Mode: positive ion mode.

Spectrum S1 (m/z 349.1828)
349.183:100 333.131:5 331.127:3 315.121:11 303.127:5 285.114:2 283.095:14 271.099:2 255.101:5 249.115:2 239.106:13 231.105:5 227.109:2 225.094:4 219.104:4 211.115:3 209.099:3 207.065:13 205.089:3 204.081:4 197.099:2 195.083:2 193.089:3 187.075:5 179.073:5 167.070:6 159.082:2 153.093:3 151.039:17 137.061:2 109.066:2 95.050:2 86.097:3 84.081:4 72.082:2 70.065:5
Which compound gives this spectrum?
Fragments with one fitting formula: 109.066 C7H9O+, 86.097 C5H12N+, 84.081 C5H10N+, 72.082 C4H10N+, 70.065 C4H8N+. Observed at 1.8 min.

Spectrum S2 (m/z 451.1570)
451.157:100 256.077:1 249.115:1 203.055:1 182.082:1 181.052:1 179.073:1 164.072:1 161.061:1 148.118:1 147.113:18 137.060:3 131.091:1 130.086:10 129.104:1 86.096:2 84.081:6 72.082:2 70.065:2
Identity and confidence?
Fragments with one fitting formula: 86.096 C5H12N+, 84.081 C5H10N+, 72.082 C4H10N+, 70.065 C4H8N+. Observed at 1.8 min.

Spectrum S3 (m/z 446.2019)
252.135:10 251.127:73[C14H19O4+ (C6H13NO6 lost)] 251.103:3 250.115:16 249.112:100[C14H17O4+ (C6H15NO6 lost)] 249.088:5 249.076:3 234.120:8 233.117:60[C14H17O3+] 233.095:4 233.042:5 221.118:14[C13H17O3+] 220.108:5 219.101:24[C13H15O3+] 207.101:7[C12H15O3+] 205.086:4 205.047:4 201.091:25[C13H13O2+] 189.091:7[C12H13O2+] 187.076:5[C12H11O2+] 181.086:10[C10H13O3+] 179.055:11[C6H11O6+] 175.078:7 173.096:15[C12H13O+] 173.060:6[C11H9O2+] 161.097:4 159.080:5[C11H11O+] 145.101:4[C11H13+] 145.065:9[C10H9O+] 133.050:27[C5H9O4+] 115.039:11[C5H7O3+] 86.097:3 85.028:4[C4H5O2+] 73.029:9[C3H5O2+] 70.065:4 57.034:3
Which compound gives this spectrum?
Likely formula C20H28O10 ([M+NH4]+, ion C20H32NO10+). Observed at 1.8 min.

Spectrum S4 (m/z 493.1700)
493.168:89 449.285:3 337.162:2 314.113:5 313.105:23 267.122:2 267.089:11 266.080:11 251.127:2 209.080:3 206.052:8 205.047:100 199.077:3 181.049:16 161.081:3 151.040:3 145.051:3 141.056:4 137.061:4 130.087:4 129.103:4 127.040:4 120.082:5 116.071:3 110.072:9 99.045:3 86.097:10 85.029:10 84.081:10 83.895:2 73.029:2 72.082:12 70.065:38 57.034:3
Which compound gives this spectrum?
Precursor loses C6H12O6 to 313.105. Fragments with one fitting formula: 86.097 C5H12N+, 85.029 C4H5O2+, 84.081 C5H10N+, 72.082 C4H10N+, 70.065 C4H8N+. Observed at 1.9 min.

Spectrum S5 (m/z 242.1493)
242.149:100[C11H20N3O3+ (precursor)] 214.155:4[C10H20N3O2+ (CO lost)] 207.138:2 207.102:1 196.144:4[C10H18N3O+ (CH2O2 lost)] 179.106:1 161.096:1 151.075:3[C9H11O2+ (C2H9N3O lost)] 149.096:2 141.091:1 128.107:2 123.080:8 119.085:2 115.050:5[C4H7N2O2+ (C7H13NO lost)] 107.085:1 105.070:2 102.091:3[C5H12NO+ (C6H8N2O2 lost)] 101.115:5 100.112:62[C6H14N+ (C5H6N2O3 lost)] 99.044:3[C5H7O2+ (C6H13N3O lost)] 95.085:3[C7H11+ (C4H9N3O3 lost)] 95.049:2 87.055:7[C3H7N2O+ (C8H13NO2 lost)] 83.085:1 81.070:3[C6H9+ (C5H11N3O3 lost)]
Best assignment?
Likely formula C11H19N3O3 ([M+H]+, ion C11H20N3O3+). Class: Carboxylic acids and derivatives. Observed at 1.9 min.

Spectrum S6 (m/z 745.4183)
745.419:16[C31H57N10O11+ (precursor)] 712.070:3 469.171:8 399.238:4 312.972:2 253.165:28 250.118:4 249.111:43 248.128:9[C14H18NO3+] 242.153:11[C16H20NO+] 239.153:2 225.126:11 211.159:9 197.130:3 173.131:2 167.072:2 151.039:2 147.078:11 130.051:8[C5H8NO3+] 115.087:16[C5H11N2O+] 114.147:2 113.072:4 112.088:11 86.096:100[C5H12N+] 72.081:4 70.065:23[C4H8N+]
Identity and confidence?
Ion formula probably C31H57N10O11+. Observed at 1.9 min.

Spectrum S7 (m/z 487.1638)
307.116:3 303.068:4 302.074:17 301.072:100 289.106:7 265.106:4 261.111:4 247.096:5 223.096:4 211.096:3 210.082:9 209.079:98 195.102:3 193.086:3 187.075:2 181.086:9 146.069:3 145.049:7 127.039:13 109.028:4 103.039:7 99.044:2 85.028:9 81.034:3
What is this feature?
Fragments with one fitting formula: 103.039 C4H7O3+, 85.028 C4H5O2+. Observed at 1.9 min.

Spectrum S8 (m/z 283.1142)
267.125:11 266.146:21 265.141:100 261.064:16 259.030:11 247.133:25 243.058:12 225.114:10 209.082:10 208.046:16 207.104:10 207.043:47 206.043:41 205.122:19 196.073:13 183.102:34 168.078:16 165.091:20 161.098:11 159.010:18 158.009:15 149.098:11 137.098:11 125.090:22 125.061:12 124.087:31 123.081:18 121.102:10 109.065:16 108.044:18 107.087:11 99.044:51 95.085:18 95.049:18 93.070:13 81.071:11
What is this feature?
Fragments with one fitting formula: 125.061 C7H9O2+, 107.087 C8H11+, 95.085 C7H11+, 93.070 C7H9+, 81.071 C6H9+. Observed at 1.9 min.

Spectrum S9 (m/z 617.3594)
617.360:48[C26H49N8O9+ (precursor)] 555.367:3 516.324:3 498.308:2 403.145:3 399.235:15 382.212:2 351.150:6[C12H23N4O8+] 341.198:19[C18H29O6+] 341.161:29[C17H25O7+] 341.120:4 340.182:4 340.148:9 339.183:23 339.146:44 337.131:3 323.151:8 319.123:8 301.076:7 254.172:4 253.166:32 249.114:4 225.123:16[C11H17N2O3+] 211.158:8 181.052:8 173.130:2 167.072:3 151.041:9 115.086:13[C5H11N2O+] 113.071:3 112.088:8 87.100:6 86.096:100[C5H12N+] 84.081:4 72.081:8[C4H10N+] 70.065:28[C4H8N+]
Annotation?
Likely formula C26H48N8O9 ([M+H]+, ion C26H49N8O9+). This scan alone may not settle the call. Observed at 1.9 min.

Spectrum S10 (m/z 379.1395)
379.142:14[C20H19N4O4+ (precursor)] 361.133:3 333.139:5 301.110:3 273.117:4 249.111:16 241.089:4 231.105:3 225.127:4[C16H17O+ (C4H2N4O3 lost)] 219.105:3 208.069:7 207.065:47 193.088:3 187.077:3 183.086:5 182.081:93[C9H12NO3+ (C11H7N3O lost)] 182.058:8 181.089:5 181.049:46 179.070:13[C10H11O3+] 167.072:12 165.074:6 164.070:100[C9H10NO2+] 147.046:3 136.076:7[C8H10NO+] 124.077:6 116.072:3 95.050:3 86.096:9 84.081:6[C5H10N+] 72.082:7[C4H10N+] 70.066:5[C4H8N+]
Best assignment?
Ion formula probably C20H19N4O4+. Observed at 2.0 min.

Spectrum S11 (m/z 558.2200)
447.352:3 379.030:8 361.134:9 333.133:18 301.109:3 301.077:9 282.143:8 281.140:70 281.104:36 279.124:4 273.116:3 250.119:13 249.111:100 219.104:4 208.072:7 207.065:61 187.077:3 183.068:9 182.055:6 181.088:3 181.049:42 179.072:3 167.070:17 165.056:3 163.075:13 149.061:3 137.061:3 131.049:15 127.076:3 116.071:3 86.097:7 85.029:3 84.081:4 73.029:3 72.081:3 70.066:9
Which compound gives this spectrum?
Fragments with one fitting formula: 86.097 C5H12N+, 70.066 C4H8N+. Observed at 2.0 min.

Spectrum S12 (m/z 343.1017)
325.091:5[C15H17O8+ (H2O lost)] 199.060:4 182.053:12 181.049:100[C9H9O4+ (C6H10O5 lost)] 171.065:2 155.070:6[C8H11O3+ (C7H8O6 lost)] 140.047:6 137.060:2 109.028:4 99.044:2 97.028:3 95.049:2 85.028:4 81.034:7[C5H5O+] 69.034:4
What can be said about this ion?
Tentatively COc1cc(C(=O)OCC2OC(O)C(O)C(O)C2O)cc(OC)c1O or a related isomer (C15H20O10, [M+H-H2O]+). Observed at 2.0 min.
Chance of each structure for C15H20O10 [M+H-H2O]+: COc1cc(C(=O)OCC2OC(O)C(O)C(O)C2O)cc(OC)c1O (35%) | Benzoic acid + 1O, 2MeO, O-Hex, COc1cc(C(=O)OC2OC(CO)C(O)C(O)C2O)cc(OC)c1O (5%) | something else (60%)

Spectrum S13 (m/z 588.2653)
403.176:3 251.128:3 250.115:18 249.112:100[C14H17O4+] 233.117:6[C14H17O3+] 231.101:2 221.120:2 219.101:3 193.086:5[C11H13O3+] 189.092:3 187.075:5[C12H11O2+] 184.071:4 183.065:52[C9H11O4+] 181.086:3 181.052:2 179.072:2 167.070:17[C9H11O3+] 161.060:2 159.080:4 123.044:8[C7H7O2+] 86.097:2 70.065:2
Annotation?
Ion formula probably C27H42NO13+. Observed at 2.0 min.

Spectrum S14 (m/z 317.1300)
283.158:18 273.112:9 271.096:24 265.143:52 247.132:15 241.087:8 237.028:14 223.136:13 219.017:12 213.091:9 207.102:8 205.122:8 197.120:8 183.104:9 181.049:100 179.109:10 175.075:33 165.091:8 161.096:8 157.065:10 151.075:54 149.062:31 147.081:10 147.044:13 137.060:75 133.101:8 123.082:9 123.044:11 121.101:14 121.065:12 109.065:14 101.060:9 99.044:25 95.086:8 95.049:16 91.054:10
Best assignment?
Fragments with one fitting formula: 133.101 C10H13+, 95.086 C7H11+, 91.054 C7H7+. Observed at 2.0 min.

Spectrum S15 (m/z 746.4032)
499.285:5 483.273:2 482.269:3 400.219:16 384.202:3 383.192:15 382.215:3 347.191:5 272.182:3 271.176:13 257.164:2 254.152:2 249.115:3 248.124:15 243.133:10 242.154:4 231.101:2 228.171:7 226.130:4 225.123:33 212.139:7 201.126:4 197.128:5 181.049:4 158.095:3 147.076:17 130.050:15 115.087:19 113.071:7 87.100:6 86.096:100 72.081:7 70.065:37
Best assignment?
Fragments with one fitting formula: 130.050 C5H8NO3+, 115.087 C5H11N2O+, 113.071 C5H9N2O+, 86.096 C5H12N+, 72.081 C4H10N+, 70.065 C4H8N+. Observed at 2.0 min.

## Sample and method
Organism: Homo sapiens
Mass spectrometer: Q Exactive
Preparation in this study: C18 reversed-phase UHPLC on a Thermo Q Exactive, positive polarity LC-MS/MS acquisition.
Material: feces
Method: C18 RP-UHPLC, positive mode, Q Exactive
Data set: ONR HumanStudy
